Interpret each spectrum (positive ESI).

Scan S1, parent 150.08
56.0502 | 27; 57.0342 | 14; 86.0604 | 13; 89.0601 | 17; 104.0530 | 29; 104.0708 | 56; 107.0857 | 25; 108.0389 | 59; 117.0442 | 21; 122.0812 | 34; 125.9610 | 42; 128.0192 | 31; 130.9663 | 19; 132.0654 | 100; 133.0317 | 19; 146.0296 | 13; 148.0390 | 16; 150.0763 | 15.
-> Not annotated. RT = 220 s

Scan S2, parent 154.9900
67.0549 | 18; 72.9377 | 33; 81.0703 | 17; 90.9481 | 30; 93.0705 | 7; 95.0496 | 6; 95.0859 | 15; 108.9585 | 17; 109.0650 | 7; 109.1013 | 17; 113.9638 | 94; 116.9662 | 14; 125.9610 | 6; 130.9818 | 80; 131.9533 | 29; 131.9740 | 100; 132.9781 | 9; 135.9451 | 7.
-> Probably not a sample metabolite as such: iron adduct ion, FeC4H7N2O+. (p = 0.94). RT = 221 s

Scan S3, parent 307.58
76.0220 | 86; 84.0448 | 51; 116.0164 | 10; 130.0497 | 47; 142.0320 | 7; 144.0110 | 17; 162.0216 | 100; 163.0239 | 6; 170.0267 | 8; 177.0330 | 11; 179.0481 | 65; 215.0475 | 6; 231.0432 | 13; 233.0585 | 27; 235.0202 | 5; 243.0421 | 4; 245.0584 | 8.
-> By mass alone: 84.0448 C4H6NO+. Commonly read as 84.0448 (glutamate or glutamine fragment), though other structures fit. RT = 222 s

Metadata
Species: Nostoc punctiforme
Instrument: Q Exactive
Preparation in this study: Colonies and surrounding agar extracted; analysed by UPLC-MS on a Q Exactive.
Run details: extract: colony and surrounding agar; strain: ATCC 29133 (PCC 73102); genotype: pks2 knockout; medium: BG11 agar (with nitrogen)
Title: Nostoc punctiforme ATCC 29133
